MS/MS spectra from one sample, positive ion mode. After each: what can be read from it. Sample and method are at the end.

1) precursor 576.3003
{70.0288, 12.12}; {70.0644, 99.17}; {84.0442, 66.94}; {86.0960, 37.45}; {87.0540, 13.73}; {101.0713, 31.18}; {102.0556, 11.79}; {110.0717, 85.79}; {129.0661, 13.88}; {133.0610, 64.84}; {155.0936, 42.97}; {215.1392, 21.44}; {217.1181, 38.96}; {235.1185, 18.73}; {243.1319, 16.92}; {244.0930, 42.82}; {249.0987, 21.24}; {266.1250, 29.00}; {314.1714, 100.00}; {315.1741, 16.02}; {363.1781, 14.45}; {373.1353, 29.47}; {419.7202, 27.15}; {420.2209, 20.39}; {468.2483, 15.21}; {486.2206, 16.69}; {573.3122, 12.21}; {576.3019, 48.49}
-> Ion formula probably C23H42N7O10+. Another ion of the same compound would help confirm this. Confidence 0.58. Retention 6.4 min.
Annotated peaks: 576.3019 precursor | 486.2206 C20H32N5O9+ (C3H10N2O lost) | 468.2483 C21H34N5O7+ | 420.2209 C15H30N7O7+ | 373.1353 C14H21N4O8+ | 363.1781 C15H27N2O8+ | 249.0987 C11H13N4O3+ | 244.0930 C9H14N3O5+ | 243.1319 C9H17N5O3+• | 217.1181 C9H17N2O4+ | 215.1392 C10H19N2O3+ | 155.0936 C6H11N4O+ | 133.0610 C4H9N2O3+ | 129.0661 C5H9N2O2+ | 110.0717 C5H8N3+ | 102.0556 C4H8NO2+ | 101.0713 C4H9N2O+ | 86.0960 C5H12N+ | 84.0442 C4H6NO+ | 70.0644 C4H8N+ | 70.0288 C3H4NO+

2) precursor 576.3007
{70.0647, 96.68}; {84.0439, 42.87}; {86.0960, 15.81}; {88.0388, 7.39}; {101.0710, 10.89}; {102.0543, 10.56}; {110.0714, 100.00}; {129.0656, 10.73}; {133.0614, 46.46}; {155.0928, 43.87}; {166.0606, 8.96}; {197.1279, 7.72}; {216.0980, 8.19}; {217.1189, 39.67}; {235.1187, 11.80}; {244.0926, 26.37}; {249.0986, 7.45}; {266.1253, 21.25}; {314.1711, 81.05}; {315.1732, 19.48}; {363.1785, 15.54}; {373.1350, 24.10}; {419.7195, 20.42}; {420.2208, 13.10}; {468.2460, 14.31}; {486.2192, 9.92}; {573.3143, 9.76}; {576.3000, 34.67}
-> Small ions: 166.0606 C7H8N3O2+, 155.0928 C6H11N4O+, 129.0656 C5H9N2O2+, 110.0714 C5H8N3+, 101.0710 C4H9N2O+, 88.0388 C3H6NO2+, 86.0960 C5H12N+, 84.0439 C4H6NO+, 70.0647 C4H8N+. Possible markers: 110.0714 (histidine immonium), 86.0960 (leucine or isoleucine immonium), 84.0439 (glutamate or glutamine fragment). No formula scored well. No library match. Retention 6.4 min.

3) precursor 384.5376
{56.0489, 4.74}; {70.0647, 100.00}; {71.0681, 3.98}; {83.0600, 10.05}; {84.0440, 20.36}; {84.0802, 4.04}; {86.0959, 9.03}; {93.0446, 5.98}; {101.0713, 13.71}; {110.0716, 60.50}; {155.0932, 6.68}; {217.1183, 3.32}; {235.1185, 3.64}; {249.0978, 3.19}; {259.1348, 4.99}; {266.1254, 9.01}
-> Small ions: 110.0716 C5H8N3+, 101.0713 C4H9N2O+, 93.0446 C5H5N2+, 86.0959 C5H12N+, 84.0440 C4H6NO+, 83.0600 C4H7N2+, 70.0647 C4H8N+. Possible markers: 110.0716 (histidine immonium), 84.0440 (glutamate or glutamine fragment), 70.0647 (proline immonium). No formula scored well. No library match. Retention 6.4 min.

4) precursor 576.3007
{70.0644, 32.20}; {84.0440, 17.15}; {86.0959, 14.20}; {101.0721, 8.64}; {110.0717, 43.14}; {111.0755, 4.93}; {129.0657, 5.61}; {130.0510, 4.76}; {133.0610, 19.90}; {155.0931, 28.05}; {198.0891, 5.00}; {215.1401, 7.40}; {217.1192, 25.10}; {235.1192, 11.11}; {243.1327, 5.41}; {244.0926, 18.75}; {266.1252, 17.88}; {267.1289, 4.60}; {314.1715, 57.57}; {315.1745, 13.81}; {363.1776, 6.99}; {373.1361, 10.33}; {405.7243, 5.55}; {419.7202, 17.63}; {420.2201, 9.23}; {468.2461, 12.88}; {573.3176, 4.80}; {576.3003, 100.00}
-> Small ions: 155.0931 C6H11N4O+, 129.0657 C5H9N2O2+, 86.0959 C5H12N+, 84.0440 C4H6NO+, 70.0644 C4H8N+. Possible markers: 86.0959 (leucine or isoleucine immonium), 84.0440 (glutamate or glutamine fragment), 70.0644 (proline immonium). No formula scored well. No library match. Retention 6.4 min.

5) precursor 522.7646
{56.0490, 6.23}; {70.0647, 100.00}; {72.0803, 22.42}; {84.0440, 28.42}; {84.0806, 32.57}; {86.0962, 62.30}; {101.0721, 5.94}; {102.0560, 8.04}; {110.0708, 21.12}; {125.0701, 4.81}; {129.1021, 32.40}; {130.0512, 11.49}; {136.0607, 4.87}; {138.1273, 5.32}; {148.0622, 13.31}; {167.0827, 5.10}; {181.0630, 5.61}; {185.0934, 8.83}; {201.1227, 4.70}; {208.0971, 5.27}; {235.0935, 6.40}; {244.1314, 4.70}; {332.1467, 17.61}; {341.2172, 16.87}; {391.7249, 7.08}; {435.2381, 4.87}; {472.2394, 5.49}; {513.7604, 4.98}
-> Small ions: 138.1273 C9H16N+, 110.0708 C5H8N3+, 86.0962 C5H12N+, 84.0806 C5H10N+, 84.0440 C4H6NO+, 72.0803 C4H10N+, 70.0647 C4H8N+, 56.0490 C3H6N+. Possible markers: 110.0708 (histidine immonium), 86.0962 (leucine or isoleucine immonium), 84.0806 (lysine or pipecolate immonium). No formula scored well. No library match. Retention 6.4 min.

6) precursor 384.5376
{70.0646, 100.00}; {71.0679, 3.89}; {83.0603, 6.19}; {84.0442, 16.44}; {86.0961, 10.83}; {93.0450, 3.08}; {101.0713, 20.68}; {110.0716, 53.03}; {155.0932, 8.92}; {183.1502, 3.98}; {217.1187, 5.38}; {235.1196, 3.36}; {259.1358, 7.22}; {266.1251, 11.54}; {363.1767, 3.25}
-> Small ions: 101.0713 C4H9N2O+, 86.0961 C5H12N+, 84.0442 C4H6NO+, 83.0603 C4H7N2+, 70.0646 C4H8N+. Possible markers: 84.0442 (glutamate or glutamine fragment), 70.0646 (proline immonium). No formula scored well. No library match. Retention 6.4 min.

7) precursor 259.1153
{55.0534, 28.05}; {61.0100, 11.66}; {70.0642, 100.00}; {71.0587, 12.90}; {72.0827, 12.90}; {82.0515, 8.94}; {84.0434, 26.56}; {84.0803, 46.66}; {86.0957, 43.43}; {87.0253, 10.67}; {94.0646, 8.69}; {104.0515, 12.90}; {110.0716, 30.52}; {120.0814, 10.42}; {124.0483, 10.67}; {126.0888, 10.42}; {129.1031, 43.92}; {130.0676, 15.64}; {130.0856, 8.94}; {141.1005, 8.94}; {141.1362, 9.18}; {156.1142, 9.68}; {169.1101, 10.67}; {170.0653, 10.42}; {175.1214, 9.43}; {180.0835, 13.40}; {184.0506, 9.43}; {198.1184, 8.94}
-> Small ions: 120.0814 C8H10N+, 94.0646 C6H8N+, 86.0957 C5H12N+, 84.0803 C5H10N+. Possible markers: 86.0957 (leucine or isoleucine immonium), 84.0803 (lysine or pipecolate immonium). No formula scored well. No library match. Retention 6.4 min.

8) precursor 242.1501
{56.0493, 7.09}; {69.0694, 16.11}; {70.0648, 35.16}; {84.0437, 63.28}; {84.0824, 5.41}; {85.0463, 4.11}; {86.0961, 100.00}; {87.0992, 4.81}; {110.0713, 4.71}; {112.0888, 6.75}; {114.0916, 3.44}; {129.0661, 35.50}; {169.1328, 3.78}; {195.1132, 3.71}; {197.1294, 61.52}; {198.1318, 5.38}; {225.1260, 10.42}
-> [M+H]+ of C11H19N3O3; a weak lead is CC(C)CC1NC(=O)C(CCC(N)=O)NC1=O or something close to it. Confidence 0.61. Retention 6.4 min.
Candidates for C11H19N3O3 [M+H]+, with the chance of each: CC(C)CC1NC(=O)C(CCC(N)=O)NC1=O (61%) | something else (39%)
Annotated peaks: 197.1294 C10H17N2O2+ (CH3NO lost) | 129.0661 C5H9N2O2+ | 110.0713 C5H8N3+ | 86.0961 C5H12N+ | 84.0437 C4H6NO+ | 70.0648 C4H8N+ | 69.0694 C5H9+ | 56.0493 C3H6N+

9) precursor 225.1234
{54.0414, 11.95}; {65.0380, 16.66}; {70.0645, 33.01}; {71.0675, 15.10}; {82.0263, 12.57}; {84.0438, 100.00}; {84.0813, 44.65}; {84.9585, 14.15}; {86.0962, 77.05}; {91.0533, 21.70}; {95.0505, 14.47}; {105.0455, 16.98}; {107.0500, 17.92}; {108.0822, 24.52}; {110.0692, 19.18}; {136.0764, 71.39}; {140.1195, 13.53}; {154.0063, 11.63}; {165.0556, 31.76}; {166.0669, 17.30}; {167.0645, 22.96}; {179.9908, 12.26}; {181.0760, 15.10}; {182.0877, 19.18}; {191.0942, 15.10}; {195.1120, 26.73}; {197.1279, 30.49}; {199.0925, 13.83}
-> Ion formula probably C11H17N2O3+. Confidence 0.84. Retention 6.4 min.
Annotated peaks: 197.1279 C10H17N2O2+ (CO lost) | 191.0942 C11H13NO2+• | 165.0556 C9H9O3+ (C2H8N2 lost) | 136.0764 C8H10NO+ (C3H7NO2 lost) | 107.0500 C7H7O+ | 105.0455 C6H5N2+ | 86.0962 C5H12N+ | 84.0813 C5H10N+ | 84.0438 C4H6NO+ | 70.0645 C4H8N+ | 65.0380 C5H5+

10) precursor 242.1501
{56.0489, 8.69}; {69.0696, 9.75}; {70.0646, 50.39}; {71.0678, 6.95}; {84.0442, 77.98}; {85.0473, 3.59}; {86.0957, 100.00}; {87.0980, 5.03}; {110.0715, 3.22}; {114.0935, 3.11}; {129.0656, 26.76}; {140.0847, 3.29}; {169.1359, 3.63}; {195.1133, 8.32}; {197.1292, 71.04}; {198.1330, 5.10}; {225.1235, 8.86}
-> [M+H]+ of C11H19N3O3; a weak lead is CC(C)CC1NC(=O)C(CCC(N)=O)NC1=O or something close to it. Confidence 0.60. Retention 6.5 min.
Candidates for C11H19N3O3 [M+H]+, with the chance of each: CC(C)CC1NC(=O)C(CCC(N)=O)NC1=O (60%) | something else (40%)
Annotated peaks: 225.1235 C11H17N2O3+ (NH3 lost) | 197.1292 C10H17N2O2+ (CH3NO lost) | 195.1133 C10H15N2O2+ (CH5NO lost) | 129.0656 C5H9N2O2+ | 86.0957 C5H12N+ | 84.0442 C4H6NO+ | 70.0646 C4H8N+ | 69.0696 C5H9+ | 56.0489 C3H6N+

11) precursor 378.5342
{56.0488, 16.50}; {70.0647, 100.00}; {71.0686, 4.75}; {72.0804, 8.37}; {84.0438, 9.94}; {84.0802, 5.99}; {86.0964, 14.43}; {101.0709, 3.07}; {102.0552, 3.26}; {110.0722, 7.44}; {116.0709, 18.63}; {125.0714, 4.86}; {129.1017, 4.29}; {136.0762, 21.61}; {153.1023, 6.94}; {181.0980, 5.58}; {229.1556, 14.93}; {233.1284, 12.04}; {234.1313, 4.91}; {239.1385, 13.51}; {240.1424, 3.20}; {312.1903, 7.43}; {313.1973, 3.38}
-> Small ions: 136.0762 C8H10NO+, 116.0709 C5H10NO2+, 86.0964 C5H12N+, 84.0802 C5H10N+, 84.0438 C4H6NO+, 72.0804 C4H10N+, 70.0647 C4H8N+, 56.0488 C3H6N+. Possible markers: 136.0762 (tyrosine immonium), 70.0647 (proline immonium). No formula scored well. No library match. Retention 6.5 min.

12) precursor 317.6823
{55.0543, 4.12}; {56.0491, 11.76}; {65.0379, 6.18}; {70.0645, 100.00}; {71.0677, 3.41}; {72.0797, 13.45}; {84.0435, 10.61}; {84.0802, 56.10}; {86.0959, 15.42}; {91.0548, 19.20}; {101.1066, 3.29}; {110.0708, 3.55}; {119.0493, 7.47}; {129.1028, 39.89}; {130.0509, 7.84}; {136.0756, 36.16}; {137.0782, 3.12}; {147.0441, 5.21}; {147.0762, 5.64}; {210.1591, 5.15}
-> Small ions: 91.0548 C7H7+, 86.0959 C5H12N+, 84.0802 C5H10N+, 70.0645 C4H8N+, 65.0379 C5H5+, 56.0491 C3H6N+. Possible markers: 91.0548 (benzyl or tropylium), 86.0959 (leucine or isoleucine immonium), 84.0802 (lysine or pipecolate immonium). No formula scored well. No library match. Retention 6.5 min.

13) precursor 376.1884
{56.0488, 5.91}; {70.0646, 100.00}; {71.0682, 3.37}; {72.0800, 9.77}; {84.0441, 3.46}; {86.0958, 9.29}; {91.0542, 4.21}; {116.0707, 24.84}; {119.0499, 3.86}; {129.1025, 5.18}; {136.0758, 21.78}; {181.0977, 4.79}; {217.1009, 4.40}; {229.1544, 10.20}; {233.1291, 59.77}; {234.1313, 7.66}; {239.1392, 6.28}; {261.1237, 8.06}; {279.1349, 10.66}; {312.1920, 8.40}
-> Likely formula C16H29N3O5S ([M+H]+, ion C16H30N3O5S+). Confidence 0.72. Retention 6.5 min.
Annotated peaks: 312.1920 C15H26N3O4+ (CH4OS lost) | 279.1349 C14H19N2O4+ (C2H11NOS lost) | 261.1237 C14H17N2O3+ | 239.1392 C12H19N2O3+ | 233.1291 C13H17N2O2+ | 229.1544 C11H21N2O3+ | 217.1009 C9H17N2O2S+ | 181.0977 C9H13N2O2+ | 136.0758 C8H10NO+ | 129.1025 C6H13N2O+ | 116.0707 C5H10NO2+ | 91.0542 C7H7+ | 86.0958 C5H12N+ | 72.0800 C4H10N+ | 70.0646 C4H8N+ | 56.0488 C3H6N+

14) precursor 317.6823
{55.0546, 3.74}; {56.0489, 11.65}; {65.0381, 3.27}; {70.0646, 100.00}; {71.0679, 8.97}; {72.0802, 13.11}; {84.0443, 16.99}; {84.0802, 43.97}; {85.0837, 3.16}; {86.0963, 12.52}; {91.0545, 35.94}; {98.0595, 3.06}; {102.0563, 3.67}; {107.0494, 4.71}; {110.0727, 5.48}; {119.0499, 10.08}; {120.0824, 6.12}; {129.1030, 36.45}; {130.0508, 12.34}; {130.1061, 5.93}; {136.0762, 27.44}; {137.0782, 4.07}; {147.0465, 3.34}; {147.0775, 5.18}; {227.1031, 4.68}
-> Small ions: 91.0545 C7H7+, 86.0963 C5H12N+, 84.0802 C5H10N+, 84.0443 C4H6NO+, 72.0802 C4H10N+, 70.0646 C4H8N+, 56.0489 C3H6N+. Possible markers: 91.0545 (benzyl or tropylium), 84.0802 (lysine or pipecolate immonium), 84.0443 (glutamate or glutamine fragment). No formula scored well. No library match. Retention 6.5 min.

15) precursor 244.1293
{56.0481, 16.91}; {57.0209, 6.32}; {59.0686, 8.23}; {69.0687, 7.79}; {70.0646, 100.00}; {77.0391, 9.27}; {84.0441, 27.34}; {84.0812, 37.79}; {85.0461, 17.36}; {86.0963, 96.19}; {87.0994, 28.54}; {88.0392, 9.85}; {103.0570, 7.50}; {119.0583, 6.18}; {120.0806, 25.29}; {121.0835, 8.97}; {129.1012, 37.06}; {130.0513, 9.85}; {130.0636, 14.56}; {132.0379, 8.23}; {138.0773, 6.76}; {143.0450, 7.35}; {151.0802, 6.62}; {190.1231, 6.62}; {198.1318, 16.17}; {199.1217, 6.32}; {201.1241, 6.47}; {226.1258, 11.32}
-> [M+H]+ of C10H17N3O4; a weak lead is Pro-Gln, NC(=O)CCC(NC(=O)C1CCCN1)C(=O)O or something close to it. A better scan would help confirm this. Confidence 0.68. Retention 6.5 min.
Candidates for C10H17N3O4 [M+H]+, with the chance of each: Pro-Gln, NC(=O)CCC(NC(=O)C1CCCN1)C(=O)O (68%) | something else (32%)
Annotated peaks: 201.1241 C9H17N2O3+ (HNCO lost) | 143.0450 C5H7N2O3+ | 120.0806 C8H10N+ | 88.0392 C3H6NO2+ | 86.0963 C5H12N+ | 84.0812 C5H10N+ | 84.0441 C4H6NO+ | 77.0391 C6H5+ | 70.0646 C4H8N+

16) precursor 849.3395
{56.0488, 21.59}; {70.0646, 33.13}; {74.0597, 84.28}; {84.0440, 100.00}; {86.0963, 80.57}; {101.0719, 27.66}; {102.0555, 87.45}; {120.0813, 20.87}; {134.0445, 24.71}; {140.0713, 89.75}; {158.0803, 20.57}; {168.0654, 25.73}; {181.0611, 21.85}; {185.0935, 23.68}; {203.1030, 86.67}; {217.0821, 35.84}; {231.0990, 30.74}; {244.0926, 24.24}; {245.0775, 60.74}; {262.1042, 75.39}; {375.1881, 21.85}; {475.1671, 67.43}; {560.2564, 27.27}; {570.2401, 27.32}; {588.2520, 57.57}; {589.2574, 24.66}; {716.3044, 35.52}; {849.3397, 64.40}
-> Small ions: 140.0713 C7H10NO2+, 120.0813 C8H10N+, 102.0555 C4H8NO2+, 101.0719 C4H9N2O+, 86.0963 C5H12N+, 84.0440 C4H6NO+, 74.0597 C3H8NO+, 70.0646 C4H8N+, 56.0488 C3H6N+. Possible markers: 120.0813 (phenylalanine immonium), 86.0963 (leucine or isoleucine immonium), 84.0440 (glutamate or glutamine fragment). No formula scored well. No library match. Retention 6.5 min.

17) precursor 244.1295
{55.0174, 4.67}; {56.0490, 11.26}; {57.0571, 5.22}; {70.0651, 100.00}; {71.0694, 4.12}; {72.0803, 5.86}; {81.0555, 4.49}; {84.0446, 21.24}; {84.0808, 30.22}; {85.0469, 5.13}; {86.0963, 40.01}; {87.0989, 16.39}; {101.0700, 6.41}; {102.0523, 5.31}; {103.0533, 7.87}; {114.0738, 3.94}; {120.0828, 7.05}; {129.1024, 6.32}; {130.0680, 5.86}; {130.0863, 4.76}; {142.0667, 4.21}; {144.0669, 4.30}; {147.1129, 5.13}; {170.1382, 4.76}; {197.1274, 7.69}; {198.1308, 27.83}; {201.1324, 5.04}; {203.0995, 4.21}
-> [M+H]+ of C10H17N3O4; a weak lead is Pro-Gln, NC(=O)CCC(NC(=O)C1CCCN1)C(=O)O or something close to it. Likely class: Carboxylic acids and derivatives. Confidence 0.50. Retention 6.5 min.
Candidates for C10H17N3O4 [M+H]+, with the chance of each: Pro-Gln, NC(=O)CCC(NC(=O)C1CCCN1)C(=O)O (50%) | something else (50%)
Annotated peaks: 147.1129 C6H15N2O2+ (C4H3NO2 lost) | 130.0863 C6H12NO2+ | 129.1024 C6H13N2O+ | 86.0963 C5H12N+ | 84.0808 C5H10N+ | 84.0446 C4H6NO+ | 72.0803 C4H10N+ | 70.0651 C4H8N+ | 56.0490 C3H6N+ | 55.0174 C3H3O+

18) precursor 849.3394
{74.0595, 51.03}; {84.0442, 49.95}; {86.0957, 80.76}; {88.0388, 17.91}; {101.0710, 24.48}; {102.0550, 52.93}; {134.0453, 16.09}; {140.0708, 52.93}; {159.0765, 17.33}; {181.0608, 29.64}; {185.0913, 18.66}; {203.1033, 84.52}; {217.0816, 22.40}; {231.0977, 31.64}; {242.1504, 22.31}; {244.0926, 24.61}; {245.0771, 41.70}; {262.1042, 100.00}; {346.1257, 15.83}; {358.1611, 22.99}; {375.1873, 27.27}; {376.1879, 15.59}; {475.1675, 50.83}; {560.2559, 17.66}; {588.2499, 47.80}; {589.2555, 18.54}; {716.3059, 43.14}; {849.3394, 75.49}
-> Small ions: 159.0765 C6H11N2O3+, 140.0708 C7H10NO2+, 102.0550 C4H8NO2+, 101.0710 C4H9N2O+, 88.0388 C3H6NO2+, 84.0442 C4H6NO+, 74.0595 C3H8NO+. Possible markers: 84.0442 (glutamate or glutamine fragment). No formula scored well. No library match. Retention 6.5 min.

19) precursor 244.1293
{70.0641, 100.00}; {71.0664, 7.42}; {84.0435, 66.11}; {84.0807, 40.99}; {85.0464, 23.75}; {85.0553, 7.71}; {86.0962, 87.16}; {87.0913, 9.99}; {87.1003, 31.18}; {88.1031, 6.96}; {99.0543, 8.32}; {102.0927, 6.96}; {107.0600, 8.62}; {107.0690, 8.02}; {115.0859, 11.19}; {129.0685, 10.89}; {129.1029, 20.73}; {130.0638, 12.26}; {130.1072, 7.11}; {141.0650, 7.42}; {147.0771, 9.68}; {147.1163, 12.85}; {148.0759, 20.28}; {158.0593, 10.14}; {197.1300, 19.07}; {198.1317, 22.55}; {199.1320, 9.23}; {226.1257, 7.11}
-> Composition C10H18N3O4+; not identified further. Likely class: Carboxylic acids and derivatives. A better scan would help confirm this. Confidence 0.97. Retention 6.5 min.
Annotated peaks: 148.0759 C9H10NO+ (CH8N2O3 lost) | 147.0771 C5H11N2O3+ (C5H7NO lost) | 129.1029 C6H13N2O+ | 115.0859 C5H11N2O+ | 107.0600 C6H7N2+ | 87.0913 C4H11N2+ | 86.0962 C5H12N+ | 84.0807 C5H10N+ | 84.0435 C4H6NO+

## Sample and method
Organism or sample type: Pseudomonas aeruginosa
Instrument: timsTOF Pro
Method: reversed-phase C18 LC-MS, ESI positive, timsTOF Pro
Strain: isolate F1864
Material: bacterial cell pellet
Extract: methanol
Time: grown to OD600 about 2
Medium: LB medium
Data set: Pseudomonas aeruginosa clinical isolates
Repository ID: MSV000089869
